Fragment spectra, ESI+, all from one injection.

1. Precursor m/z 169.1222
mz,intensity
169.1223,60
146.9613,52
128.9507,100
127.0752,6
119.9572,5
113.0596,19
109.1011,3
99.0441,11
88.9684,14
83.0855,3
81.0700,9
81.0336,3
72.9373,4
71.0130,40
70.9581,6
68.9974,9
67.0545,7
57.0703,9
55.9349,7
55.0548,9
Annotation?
C10H17O2+; most likely C10H16O2 as [M+H]+. No structure assigned. Some main peaks are unassigned, so the spectrum may be mixed. tR 7.0 min.

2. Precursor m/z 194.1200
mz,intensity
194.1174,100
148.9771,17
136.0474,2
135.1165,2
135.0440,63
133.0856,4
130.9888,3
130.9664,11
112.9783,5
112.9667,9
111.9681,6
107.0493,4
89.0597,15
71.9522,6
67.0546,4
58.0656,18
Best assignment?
C11H16NO2+; most likely C11H15NO2 as [M+H]+. No structure assigned. Confidence 0.83. tR 7.1 min.
Peak assignments: m/z 58.0656 C3H8N+ (loss of C8H8O2); m/z 67.0546 C5H7+ (loss of C6H9NO2); m/z 107.0493 C7H7O+ (loss of C4H9NO); m/z 135.0440 C8H7O2+ (loss of C3H9N); m/z 194.1174 precursor
Chance of each structure for C11H15NO2 [M+H]+: Butyl 4-aminobenzoate, CCCCOC(=O)c1ccc(N)cc1 (0.34); pentyl pyridine-4-carboxylate, CCCCCOC(=O)c1ccncc1 (0.04); not listed (0.62)

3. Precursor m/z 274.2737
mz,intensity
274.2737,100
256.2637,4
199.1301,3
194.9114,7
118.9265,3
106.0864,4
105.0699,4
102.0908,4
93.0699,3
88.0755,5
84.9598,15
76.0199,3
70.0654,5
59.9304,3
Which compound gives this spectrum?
Ion formula C16H36NO2+; adduct and structure open. tR 7.1 min.

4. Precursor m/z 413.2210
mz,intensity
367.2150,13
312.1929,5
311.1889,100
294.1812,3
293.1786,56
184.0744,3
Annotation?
Losses from the precursor: CH2O2 to 367.2150. Ranked ion formulas (unconfirmed): C19H33N4O4S+ (score 0.25, explains 82%). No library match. tR 7.1 min.

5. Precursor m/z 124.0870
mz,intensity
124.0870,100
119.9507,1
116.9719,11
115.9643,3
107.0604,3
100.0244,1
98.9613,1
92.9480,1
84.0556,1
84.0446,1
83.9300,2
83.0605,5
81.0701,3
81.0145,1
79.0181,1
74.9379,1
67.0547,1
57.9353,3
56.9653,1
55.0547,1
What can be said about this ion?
Ion formula C6H10N3+; adduct and structure open. tR 7.1 min.

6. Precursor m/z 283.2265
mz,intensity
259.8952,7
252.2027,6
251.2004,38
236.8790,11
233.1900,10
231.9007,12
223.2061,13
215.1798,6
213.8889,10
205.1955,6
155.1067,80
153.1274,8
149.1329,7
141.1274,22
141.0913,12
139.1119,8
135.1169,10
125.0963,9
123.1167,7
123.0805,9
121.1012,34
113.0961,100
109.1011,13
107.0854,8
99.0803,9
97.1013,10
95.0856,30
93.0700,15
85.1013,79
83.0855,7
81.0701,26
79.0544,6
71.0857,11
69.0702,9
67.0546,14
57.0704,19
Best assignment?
Tentatively the lipid FA 16:2;O methyl ester (C17H30O3, [M+H]+). Confidence 0.60. tR 7.1 min.
Peak assignments: m/z 57.0704 C4H9+; m/z 67.0546 C5H7+; m/z 69.0702 C5H9+; m/z 71.0857 C5H11+; m/z 79.0544 C6H7+; m/z 81.0701 C6H9+; m/z 83.0855 C6H11+; m/z 85.1013 C6H13+ (loss of C11H18O3); m/z 93.0700 C7H9+ (loss of C10H22O3); m/z 95.0856 C7H11+ (loss of C10H20O3); m/z 97.1013 C7H13+ (loss of C10H18O3); m/z 99.0803 C6H11O+ (loss of C11H20O2); m/z 107.0854 C8H11+ (loss of C9H20O3); m/z 109.1011 C8H13+ (loss of C9H18O3); m/z 113.0961 C7H13O+ (loss of C10H18O2); m/z 121.1012 C9H13+ (loss of C8H18O3); m/z 123.0805 C8H11O+ (loss of C9H20O2); m/z 123.1167 C9H15+ (loss of C8H16O3); m/z 125.0963 C8H13O+ (loss of C9H18O2); m/z 135.1169 C10H15+ (loss of C7H16O3); m/z 139.1119 C9H15O+ (loss of C8H16O2); m/z 141.0913 C8H13O2+ (loss of C9H18O); m/z 141.1274 C9H17O+ (loss of C8H14O2); m/z 149.1329 C11H17+ (loss of C6H14O3); m/z 153.1274 C10H17O+ (loss of C7H14O2); m/z 155.1067 C9H15O2+ (loss of C8H16O); m/z 205.1955 C15H25+ (loss of C2H6O3); m/z 215.1798 C16H23+ (loss of CH8O3); m/z 223.2061 C15H27O+ (loss of C2H4O2); m/z 233.1900 C16H25O+ (loss of CH6O2); m/z 251.2004 C16H27O2+ (loss of CH4O)

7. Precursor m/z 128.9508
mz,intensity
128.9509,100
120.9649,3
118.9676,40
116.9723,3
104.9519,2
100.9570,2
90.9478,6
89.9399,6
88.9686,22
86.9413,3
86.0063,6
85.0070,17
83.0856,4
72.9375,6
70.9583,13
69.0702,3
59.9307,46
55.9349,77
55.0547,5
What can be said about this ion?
Likely inorganic or metal-containing ion. Confidence 0.80. tR 7.2 min.

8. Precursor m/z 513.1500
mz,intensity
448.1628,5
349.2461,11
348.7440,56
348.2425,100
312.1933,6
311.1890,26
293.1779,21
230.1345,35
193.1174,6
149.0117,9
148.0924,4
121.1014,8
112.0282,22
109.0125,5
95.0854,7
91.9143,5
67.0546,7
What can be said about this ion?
Low-mass fragments fit 121.1014 C9H13+, 95.0854 C7H11+, 67.0546 C5H7+. No confident formula. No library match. tR 7.2 min.

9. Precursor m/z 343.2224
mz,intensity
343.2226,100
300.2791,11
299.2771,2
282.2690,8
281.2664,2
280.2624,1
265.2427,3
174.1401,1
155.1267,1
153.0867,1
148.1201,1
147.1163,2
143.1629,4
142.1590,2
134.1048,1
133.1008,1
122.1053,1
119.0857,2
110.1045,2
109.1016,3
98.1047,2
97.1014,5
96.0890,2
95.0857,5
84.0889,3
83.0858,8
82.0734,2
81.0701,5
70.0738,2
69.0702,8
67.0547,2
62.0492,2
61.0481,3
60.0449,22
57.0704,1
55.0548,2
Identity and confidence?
Low-mass fragments fit 147.1163 C11H15+, 142.1590 C9H20N+, 133.1008 C10H13+, 119.0857 C9H11+, 109.1016 C8H13+, 97.1014 C7H13+, 95.0857 C7H11+, 83.0858 C6H11+, 81.0701 C6H9+, 69.0702 C5H9+, 67.0547 C5H7+, 60.0449 C2H6NO+, 57.0704 C4H9+, 55.0548 C4H7+. No confident formula. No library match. tR 7.2 min.

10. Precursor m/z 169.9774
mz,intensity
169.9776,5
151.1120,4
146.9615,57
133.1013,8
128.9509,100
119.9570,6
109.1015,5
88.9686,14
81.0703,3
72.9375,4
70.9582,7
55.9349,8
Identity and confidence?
Probably not a sample metabolite as such: iron adduct ion, FeC4H6N2O2+. Confidence 0.83. tR 7.2 min.

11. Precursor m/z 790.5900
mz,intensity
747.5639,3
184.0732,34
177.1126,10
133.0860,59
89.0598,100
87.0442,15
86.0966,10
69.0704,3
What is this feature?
Low-mass fragments fit 133.0860 C6H13O3+, 89.0598 C4H9O2+, 87.0442 C4H7O2+, 86.0966 C5H12N+. Commonly read as 133.0860 (polyethylene glycol unit), 89.0598 (polyethylene glycol unit), though other structures fit. No confident formula. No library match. tR 7.2 min.

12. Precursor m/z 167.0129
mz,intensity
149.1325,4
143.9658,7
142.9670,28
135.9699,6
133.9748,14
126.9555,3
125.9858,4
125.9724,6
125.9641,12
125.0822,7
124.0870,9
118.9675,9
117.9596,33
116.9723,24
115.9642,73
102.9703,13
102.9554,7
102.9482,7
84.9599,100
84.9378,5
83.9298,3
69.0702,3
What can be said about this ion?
Likely inorganic or metal-containing ion. Confidence 0.80. tR 7.3 min.

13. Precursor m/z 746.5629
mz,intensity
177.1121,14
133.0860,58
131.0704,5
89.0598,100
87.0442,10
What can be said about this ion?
C37H80NO13+; most likely C37H76O13 as [M+NH4]+. No structure assigned. Confidence 0.90. tR 7.3 min.
Peak assignments: m/z 87.0442 C4H7O2+; m/z 89.0598 C4H9O2+; m/z 131.0704 C6H11O3+; m/z 133.0860 C6H13O3+; m/z 177.1121 C8H17O4+
Chance of each structure for C37H76O13 [M+NH4]+: CCCCCCCCCCCCCOCCOCCOCCOCCOCCOCCOCCOCCOCCOCCOCCOCCO (0.46); CC(C)CCCCCCCCCCOCCOCCOCCOCCOCCOCCOCCOCCOCCOCCOCCOCCO (0.04); not listed (0.50)

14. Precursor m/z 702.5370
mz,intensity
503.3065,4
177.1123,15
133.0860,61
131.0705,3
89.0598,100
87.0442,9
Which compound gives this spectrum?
C35H76NO12+; most likely C35H72O12 as [M+NH4]+. No structure assigned. Likely class: Organooxygen compounds. Confidence 0.86. tR 7.3 min.
Peak assignments: m/z 87.0442 C4H7O2+; m/z 89.0598 C4H9O2+; m/z 133.0860 C6H13O3+; m/z 177.1123 C8H17O4+
Chance of each structure for C35H72O12 [M+NH4]+: CCCCCCCCCCCCCOCCOCCOCCOCCOCCOCCOCCOCCOCCOCCOCCO (0.46); CC(C)CCCCCCCCCCOCCOCCOCCOCCOCCOCCOCCOCCOCCOCCOCCO (0.04); not listed (0.50)

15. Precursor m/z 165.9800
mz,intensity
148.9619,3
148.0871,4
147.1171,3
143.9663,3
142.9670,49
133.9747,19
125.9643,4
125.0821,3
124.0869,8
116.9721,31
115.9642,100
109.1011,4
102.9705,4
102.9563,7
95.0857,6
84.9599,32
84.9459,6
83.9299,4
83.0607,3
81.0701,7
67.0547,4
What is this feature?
Likely inorganic or metal-containing ion. Confidence 0.80. tR 7.3 min.

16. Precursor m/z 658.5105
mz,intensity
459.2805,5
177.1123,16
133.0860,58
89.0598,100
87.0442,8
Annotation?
C33H72NO11+; most likely C33H68O11 as [M+NH4]+. No structure assigned. Likely class: Organooxygen compounds. Confidence 0.78. tR 7.3 min.
Peak assignments: m/z 87.0442 C4H7O2+; m/z 89.0598 C4H9O2+; m/z 133.0860 C6H13O3+; m/z 177.1123 C8H17O4+; m/z 459.2805 C20H43O11+ (loss of C13H29N)
Chance of each structure for C33H68O11 [M+NH4]+: C13-Alcohol-10-ethoxylate, CCCCCCCCCCCCCOCCOCCOCCOCCOCCOCCOCCOCCOCCOCCO (0.23); CCCCCCCCCCCC(C)OCCOCCOCCOCCOCCOCCOCCOCCOCCOCCO (0.20); CC(C)CCCCCCCCCCOCCOCCOCCOCCOCCOCCOCCOCCOCCOCCO (0.05); not listed (0.52)

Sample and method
Source: Mus musculus
Mass spectrometer: Q Exactive
Preparation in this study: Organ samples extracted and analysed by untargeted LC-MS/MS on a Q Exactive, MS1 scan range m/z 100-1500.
Sample metadata: sex: female; material: heart
Project: ABX 3D Mouse Plates 22-28
MassIVE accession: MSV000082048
